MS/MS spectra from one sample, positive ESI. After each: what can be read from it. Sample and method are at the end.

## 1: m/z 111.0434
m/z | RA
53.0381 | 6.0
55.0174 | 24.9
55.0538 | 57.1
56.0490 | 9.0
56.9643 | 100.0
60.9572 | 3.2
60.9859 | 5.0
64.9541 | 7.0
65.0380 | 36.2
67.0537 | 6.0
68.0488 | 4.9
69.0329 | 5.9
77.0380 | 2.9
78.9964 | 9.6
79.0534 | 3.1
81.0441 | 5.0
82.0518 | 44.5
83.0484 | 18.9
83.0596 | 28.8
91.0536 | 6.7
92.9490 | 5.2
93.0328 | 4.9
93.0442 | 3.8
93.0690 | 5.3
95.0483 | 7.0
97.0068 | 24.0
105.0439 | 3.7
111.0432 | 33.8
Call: Likely formula C6H6O2 ([M+H]+, ion C6H7O2+). Eluted at 2.8 min.

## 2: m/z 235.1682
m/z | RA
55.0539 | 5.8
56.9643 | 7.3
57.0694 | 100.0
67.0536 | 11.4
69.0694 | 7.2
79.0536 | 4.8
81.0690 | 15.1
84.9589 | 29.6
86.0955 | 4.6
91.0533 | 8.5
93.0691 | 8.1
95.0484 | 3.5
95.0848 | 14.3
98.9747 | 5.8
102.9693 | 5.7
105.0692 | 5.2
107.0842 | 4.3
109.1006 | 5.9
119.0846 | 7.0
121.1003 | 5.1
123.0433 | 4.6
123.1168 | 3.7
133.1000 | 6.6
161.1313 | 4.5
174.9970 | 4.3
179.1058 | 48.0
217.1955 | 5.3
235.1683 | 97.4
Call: Tentatively 3,5-Ditert-butyl-4-hydroxybenzaldehyde, CC(C)(C)c1cc(C=O)cc(C(C)(C)C)c1O or a related isomer (C15H22O2, [M+H]+). Eluted at 2.8 min.
Candidates for C15H22O2 [M+H]+, with the chance of each: 3,5-Ditert-butyl-4-hydroxybenzaldehyde, CC(C)(C)c1cc(C=O)cc(C(C)(C)C)c1O 0.36; 3,5-Di-tert-butylsalicylaldehyde, CC(C)(C)c1cc(C=O)c(O)c(C(C)(C)C)c1 0.12; not listed 0.52
Peak formulas, by exact mass: 235.1683 precursor; 179.1058 C11H15O2+ (C4H8 lost); 161.1313 C12H17+ (C3H6O2 lost); 133.1000 C10H13+; 123.0433 C7H7O2+; 121.1003 C9H13+; 119.0846 C9H11+; 109.1006 C8H13+; 107.0842 C8H11+; 105.0692 C8H9+; 95.0848 C7H11+; 93.0691 C7H9+; 91.0533 C7H7+; 81.0690 C6H9+; 79.0536 C6H7+; 69.0694 C5H9+; 67.0536 C5H7+; 57.0694 C4H9+; 55.0539 C4H7+

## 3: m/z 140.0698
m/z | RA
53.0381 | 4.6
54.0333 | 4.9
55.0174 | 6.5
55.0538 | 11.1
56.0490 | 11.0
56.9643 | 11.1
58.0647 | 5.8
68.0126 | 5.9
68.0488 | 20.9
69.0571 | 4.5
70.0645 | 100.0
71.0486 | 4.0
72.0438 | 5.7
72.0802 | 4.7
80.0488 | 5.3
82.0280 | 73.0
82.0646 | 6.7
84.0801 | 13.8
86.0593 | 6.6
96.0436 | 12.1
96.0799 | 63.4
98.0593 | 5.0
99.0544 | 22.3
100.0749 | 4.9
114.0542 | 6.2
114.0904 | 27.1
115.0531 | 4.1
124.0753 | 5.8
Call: Ion formula probably C7H10NO2+. Eluted at 2.8 min.
Peak formulas, by exact mass: 114.0542 C5H8NO2+ (C2H2 lost); 98.0593 C5H8NO+ (C2H2O lost); 96.0799 C6H10N+ (CO2 lost); 96.0436 C5H6NO+ (C2H4O lost); 86.0593 C4H8NO+ (C3H2O lost); 84.0801 C5H10N+ (C2O2 lost); 82.0646 C5H8N+ (C2H2O2 lost); 82.0280 C4H4NO+ (C3H6O lost); 80.0488 C5H6N+ (C2H4O2 lost); 72.0438 C3H6NO+ (C4H4O lost); 71.0486 C4H7O+ (C3H3NO lost); 70.0645 C4H8N+ (C3H2O2 lost); 68.0488 C4H6N+ (C3H4O2 lost); 68.0126 C3H2NO+ (C4H8O lost); 58.0647 C3H8N+ (C4H2O2 lost); 56.0490 C3H6N+ (C4H4O2 lost); 55.0538 C4H7+ (C3H3NO2 lost); 55.0174 C3H3O+ (C4H7NO lost); 54.0333 C3H4N+ (C4H6O2 lost); 53.0381 C4H5+ (C3H5NO2 lost)

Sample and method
Source: Homo sapiens
Acquired on: Orbitrap Fusion Lumos
Method: C18 HSS T3, positive mode
Extract: cold ethanol protein precipitation
Group: suite 1 material A
Material: plasma (NIST RM 8231 suite)
Data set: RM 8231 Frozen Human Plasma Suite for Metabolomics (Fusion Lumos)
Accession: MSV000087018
